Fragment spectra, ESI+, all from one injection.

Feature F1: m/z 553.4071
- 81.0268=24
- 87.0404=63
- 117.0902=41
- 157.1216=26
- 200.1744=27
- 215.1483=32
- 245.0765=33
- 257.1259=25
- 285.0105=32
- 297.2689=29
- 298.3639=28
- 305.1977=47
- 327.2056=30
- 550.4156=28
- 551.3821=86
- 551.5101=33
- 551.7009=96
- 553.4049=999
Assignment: Best ion formula, uncertain: C30H58NaO7+. A better scan would help confirm this. Retention time: 525 s.

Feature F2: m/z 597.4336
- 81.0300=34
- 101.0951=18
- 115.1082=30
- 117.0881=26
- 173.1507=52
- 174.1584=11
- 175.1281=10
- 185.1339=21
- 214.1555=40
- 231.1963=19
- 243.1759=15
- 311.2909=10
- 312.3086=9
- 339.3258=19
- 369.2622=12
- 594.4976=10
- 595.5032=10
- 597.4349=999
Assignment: Best ion formula, uncertain: C32H62NaO8+. This ion alone may not settle the call. Retention time: 521 s.

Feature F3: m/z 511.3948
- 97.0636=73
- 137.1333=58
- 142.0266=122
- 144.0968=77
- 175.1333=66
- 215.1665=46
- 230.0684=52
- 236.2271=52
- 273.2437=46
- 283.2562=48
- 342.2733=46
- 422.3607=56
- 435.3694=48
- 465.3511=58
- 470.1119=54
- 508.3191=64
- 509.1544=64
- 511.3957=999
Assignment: Best ion formula, uncertain: C28H56NaO6+. A better scan would help confirm this. Retention time: 523 s.

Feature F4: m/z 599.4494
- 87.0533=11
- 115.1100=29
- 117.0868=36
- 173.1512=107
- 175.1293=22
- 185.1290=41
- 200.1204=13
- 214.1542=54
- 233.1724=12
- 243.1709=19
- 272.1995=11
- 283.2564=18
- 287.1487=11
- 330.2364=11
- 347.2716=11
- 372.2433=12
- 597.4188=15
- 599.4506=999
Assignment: Best ion formula, uncertain: C32H64NaO8+. This ion alone may not settle the call. Retention time: 520 s.

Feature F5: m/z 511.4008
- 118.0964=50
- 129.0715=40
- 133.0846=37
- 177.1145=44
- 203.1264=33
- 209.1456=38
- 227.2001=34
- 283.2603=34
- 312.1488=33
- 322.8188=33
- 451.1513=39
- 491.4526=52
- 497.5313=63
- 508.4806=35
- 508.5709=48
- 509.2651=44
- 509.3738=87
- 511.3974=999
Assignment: Fragments with one fitting formula: 118.0964 C4H12N3O+. Formula: undetermined. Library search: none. Retention time: 522 s.

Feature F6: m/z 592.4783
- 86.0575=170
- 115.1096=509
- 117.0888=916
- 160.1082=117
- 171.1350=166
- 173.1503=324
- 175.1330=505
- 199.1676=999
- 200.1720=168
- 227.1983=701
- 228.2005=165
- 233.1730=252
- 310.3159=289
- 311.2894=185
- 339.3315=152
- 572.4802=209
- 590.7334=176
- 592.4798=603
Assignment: Best ion formula, uncertain: C32H66NO8+. A better scan would help confirm this. Retention time: 522 s.

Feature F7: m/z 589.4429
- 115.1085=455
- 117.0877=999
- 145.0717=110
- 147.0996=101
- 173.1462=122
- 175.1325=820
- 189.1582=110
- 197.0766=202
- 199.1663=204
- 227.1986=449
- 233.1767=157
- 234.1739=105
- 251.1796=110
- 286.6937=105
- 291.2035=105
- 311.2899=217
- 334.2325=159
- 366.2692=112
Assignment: Best ion formula, uncertain: C36H61O6+. A better scan would help confirm this. Much of the strong signal is not assigned to this ion. Retention time: 521 s.

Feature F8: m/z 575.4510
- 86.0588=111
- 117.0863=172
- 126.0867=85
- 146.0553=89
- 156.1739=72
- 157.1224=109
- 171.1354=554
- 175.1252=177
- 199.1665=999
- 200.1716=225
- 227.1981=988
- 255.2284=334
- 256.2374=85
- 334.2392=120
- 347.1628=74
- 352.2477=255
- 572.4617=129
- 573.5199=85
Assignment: Best ion formula, uncertain: C32H63O8+. A better scan would help confirm this. Much of the strong signal is not assigned to this ion. Retention time: 524 s.

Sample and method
Source: Homo sapiens
Instrument: maXis impact HD
Study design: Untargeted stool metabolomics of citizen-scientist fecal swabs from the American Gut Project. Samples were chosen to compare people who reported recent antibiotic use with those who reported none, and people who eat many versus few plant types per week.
Extract: 90% ethanol-water
Material: stool (fecal swab)
Method: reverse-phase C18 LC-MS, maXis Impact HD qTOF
Dataset: American Gut Phase 1 - Metabolomics
Tags: human, stool, fecal, metabolome
